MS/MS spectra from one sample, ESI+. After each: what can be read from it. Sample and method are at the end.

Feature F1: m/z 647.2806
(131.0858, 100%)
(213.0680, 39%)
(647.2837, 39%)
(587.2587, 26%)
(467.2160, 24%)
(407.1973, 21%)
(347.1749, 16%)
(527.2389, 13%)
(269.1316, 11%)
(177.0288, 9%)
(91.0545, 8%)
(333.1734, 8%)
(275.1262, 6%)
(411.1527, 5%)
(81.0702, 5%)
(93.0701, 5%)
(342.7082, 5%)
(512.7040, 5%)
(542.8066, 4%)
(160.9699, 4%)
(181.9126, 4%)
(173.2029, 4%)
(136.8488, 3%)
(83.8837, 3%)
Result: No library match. Formula: undetermined. Mass differences fit C2H4O2 to 587.2587, C6H12O6 to 467.2160. Fragments with one fitting formula: 131.0858 C10H11+, 91.0545 C7H7+, 81.0702 C6H9+. RT = 4.9 min

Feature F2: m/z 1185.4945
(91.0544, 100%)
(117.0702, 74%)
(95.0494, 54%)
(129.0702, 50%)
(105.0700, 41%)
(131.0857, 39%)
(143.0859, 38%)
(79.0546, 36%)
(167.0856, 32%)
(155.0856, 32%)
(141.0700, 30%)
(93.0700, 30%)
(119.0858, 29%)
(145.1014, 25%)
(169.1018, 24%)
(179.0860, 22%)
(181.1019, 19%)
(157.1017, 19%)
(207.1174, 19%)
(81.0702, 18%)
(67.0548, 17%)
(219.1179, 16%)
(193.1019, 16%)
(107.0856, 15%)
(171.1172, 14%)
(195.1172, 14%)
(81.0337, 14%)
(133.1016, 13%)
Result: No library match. Formula: undetermined. Fragments with one fitting formula: 171.1172 C13H15+, 169.1018 C13H13+, 157.1017 C12H13+, 155.0856 C12H11+, 145.1014 C11H13+, 143.0859 C11H11+, 141.0700 C11H9+, 133.1016 C10H13+, 131.0857 C10H11+, 129.0702 C10H9+, 119.0858 C9H11+, 117.0702 C9H9+, 107.0856 C8H11+, 105.0700 C8H9+, 95.0494 C6H7O+, 93.0700 C7H9+, 91.0544 C7H7+, 81.0702 C6H9+, 81.0337 C5H5O+, 79.0546 C6H7+, 67.0548 C5H7+. RT = 5.0 min

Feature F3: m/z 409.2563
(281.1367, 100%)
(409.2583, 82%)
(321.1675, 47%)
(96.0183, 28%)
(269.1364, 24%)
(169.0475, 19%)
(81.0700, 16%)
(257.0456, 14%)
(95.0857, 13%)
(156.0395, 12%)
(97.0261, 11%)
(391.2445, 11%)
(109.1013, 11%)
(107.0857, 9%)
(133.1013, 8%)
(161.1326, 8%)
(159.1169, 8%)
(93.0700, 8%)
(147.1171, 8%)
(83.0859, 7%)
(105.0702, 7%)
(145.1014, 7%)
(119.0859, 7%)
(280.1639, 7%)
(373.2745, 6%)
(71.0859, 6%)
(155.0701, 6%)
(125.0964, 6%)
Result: Best ion formula, uncertain: C21H38NaO6+. Estimated probability 0.57. RT = 5.1 min.
Peak assignments: 71.0859 = C5H11+; 81.0700 = C6H9+; 83.0859 = C6H11+; 93.0700 = C7H9+; 95.0857 = C7H11+; 97.0261 = C3H6NaO2+; 105.0702 = C8H9+; 107.0857 = C8H11+; 109.1013 = C8H13+; 119.0859 = C9H11+; 125.0964 = C8H13O+; 133.1013 = C10H13+; 145.1014 = C11H13+; 147.1171 = C11H15+; 155.0701 = C8H11O3+; 159.1169 = C12H15+; 161.1326 = C12H17+; 169.0475 = C6H10NaO4+; 269.1364 = C12H22NaO5+; 281.1367 = C13H22NaO5+; 321.1675 = C16H26NaO5+ (C5H12O lost); 409.2583 = precursor

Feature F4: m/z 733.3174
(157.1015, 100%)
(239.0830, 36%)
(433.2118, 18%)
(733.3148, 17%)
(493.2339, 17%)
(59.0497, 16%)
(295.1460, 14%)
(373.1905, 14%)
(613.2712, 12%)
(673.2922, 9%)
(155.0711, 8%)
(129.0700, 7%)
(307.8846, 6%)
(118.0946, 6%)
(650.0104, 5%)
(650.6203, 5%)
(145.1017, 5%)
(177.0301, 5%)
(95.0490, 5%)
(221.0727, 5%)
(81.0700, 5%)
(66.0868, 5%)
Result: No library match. Formula: undetermined. Fragments with one fitting formula: 157.1015 C12H13+, 145.1017 C11H13+, 129.0700 C10H9+, 95.0490 C6H7O+, 59.0497 C3H7O+. RT = 5.0 min

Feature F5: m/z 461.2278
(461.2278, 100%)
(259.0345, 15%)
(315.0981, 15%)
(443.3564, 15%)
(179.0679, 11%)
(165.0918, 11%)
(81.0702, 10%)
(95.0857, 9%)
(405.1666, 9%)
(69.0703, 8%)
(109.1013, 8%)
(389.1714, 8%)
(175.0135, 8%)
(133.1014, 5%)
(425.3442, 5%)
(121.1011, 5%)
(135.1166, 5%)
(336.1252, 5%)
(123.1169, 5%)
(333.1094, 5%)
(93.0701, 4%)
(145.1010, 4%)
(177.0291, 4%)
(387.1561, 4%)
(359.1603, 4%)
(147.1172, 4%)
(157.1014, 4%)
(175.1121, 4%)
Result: C20H39NaO8P+; most likely C20H39O8P as [M+Na]+. No structure assigned. This ion alone may not settle the call. Estimated probability 0.73. RT = 5.1 min.
Peak assignments: 69.0703 = C5H9+; 81.0702 = C6H9+; 93.0701 = C7H9+; 95.0857 = C7H11+; 109.1013 = C8H13+; 121.1011 = C9H13+; 123.1169 = C9H15+; 133.1014 = C10H13+; 135.1166 = C10H15+; 145.1010 = C11H13+; 147.1172 = C11H15+; 157.1014 = C12H13+; 165.0918 = C10H13O2+; 175.0135 = C4H9NaO4P+; 175.1121 = C12H15O+; 177.0291 = C4H11NaO4P+; 179.0679 = C8H12NaO3+; 259.0345 = C8H13NaO6P+; 315.0981 = C12H21NaO6P+; 359.1603 = C15H29NaO6P+; 387.1561 = C16H29NaO7P+ (C4H10O lost); 389.1714 = C16H31NaO7P+ (C4H8O lost); 405.1666 = C16H31NaO8P+ (C4H8 lost); 461.2278 = precursor

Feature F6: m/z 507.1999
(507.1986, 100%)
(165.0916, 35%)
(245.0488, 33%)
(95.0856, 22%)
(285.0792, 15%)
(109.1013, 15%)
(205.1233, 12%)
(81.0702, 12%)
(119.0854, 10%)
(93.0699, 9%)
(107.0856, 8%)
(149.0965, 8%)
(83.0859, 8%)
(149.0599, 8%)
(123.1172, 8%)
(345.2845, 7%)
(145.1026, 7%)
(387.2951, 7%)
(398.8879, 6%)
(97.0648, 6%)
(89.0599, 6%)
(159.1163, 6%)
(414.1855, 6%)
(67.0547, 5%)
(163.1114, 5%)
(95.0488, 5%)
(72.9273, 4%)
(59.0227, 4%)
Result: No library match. Formula: undetermined. Fragments with one fitting formula: 165.0916 C10H13O2+, 149.0965 C10H13O+, 123.1172 C9H15+, 119.0854 C9H11+, 109.1013 C8H13+, 107.0856 C8H11+, 97.0648 C6H9O+, 95.0856 C7H11+, 95.0488 C6H7O+, 93.0699 C7H9+, 89.0599 C4H9O2+, 83.0859 C6H11+, 81.0702 C6H9+, 67.0547 C5H7+. RT = 5.0 min

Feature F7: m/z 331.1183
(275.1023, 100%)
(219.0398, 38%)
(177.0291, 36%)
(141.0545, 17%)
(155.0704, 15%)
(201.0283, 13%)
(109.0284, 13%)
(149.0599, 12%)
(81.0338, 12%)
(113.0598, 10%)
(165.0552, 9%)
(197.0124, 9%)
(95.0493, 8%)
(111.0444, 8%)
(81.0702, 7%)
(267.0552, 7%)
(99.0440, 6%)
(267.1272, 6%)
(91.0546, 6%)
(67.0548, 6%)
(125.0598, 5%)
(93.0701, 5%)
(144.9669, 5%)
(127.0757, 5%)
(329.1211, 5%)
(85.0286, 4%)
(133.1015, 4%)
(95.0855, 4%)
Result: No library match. Formula: undetermined. Fragments with one fitting formula: 155.0704 C8H11O3+, 141.0545 C7H9O3+, 127.0757 C7H11O2+, 125.0598 C7H9O2+, 113.0598 C6H9O2+, 111.0444 C6H7O2+, 109.0284 C6H5O2+, 99.0440 C5H7O2+, 95.0493 C6H7O+, 93.0701 C7H9+, 91.0546 C7H7+, 81.0702 C6H9+, 81.0338 C5H5O+, 67.0548 C5H7+. RT = 5.0 min

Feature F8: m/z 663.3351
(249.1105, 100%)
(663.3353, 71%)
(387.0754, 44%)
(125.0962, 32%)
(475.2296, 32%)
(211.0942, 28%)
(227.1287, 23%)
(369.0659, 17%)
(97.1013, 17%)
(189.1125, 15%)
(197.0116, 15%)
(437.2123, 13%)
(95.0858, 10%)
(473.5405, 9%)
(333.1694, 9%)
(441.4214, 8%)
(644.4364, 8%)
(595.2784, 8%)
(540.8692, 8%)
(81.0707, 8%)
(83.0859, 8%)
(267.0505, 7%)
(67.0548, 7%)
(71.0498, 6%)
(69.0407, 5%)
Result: Best ion formula, uncertain: C33H52NaO12+. This ion alone may not settle the call. Estimated probability 0.72. RT = 5.0 min.
Peak assignments: 67.0548 = C5H7+; 71.0498 = C4H7O+; 81.0707 = C6H9+; 83.0859 = C6H11+; 95.0858 = C7H11+; 97.1013 = C7H13+; 125.0962 = C8H13O+; 189.1125 = C9H17O4+; 211.0942 = C9H16NaO4+; 227.1287 = C12H19O4+; 249.1105 = C12H18NaO4+; 267.0505 = C12H11O7+; 333.1694 = C19H25O5+; 475.2296 = C24H36NaO8+; 663.3353 = precursor

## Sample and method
Sample origin: Homo sapiens
Acquired on: Q Exactive
Treatment: bacteriophage therapy with antibiotics
Clinical group: Staphylococcus aureus device infection
Extract: ethanol-water (9:1)
Time: day 10
Method: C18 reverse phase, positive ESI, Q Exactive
Material: feces swab
Data set: Bacteriophage
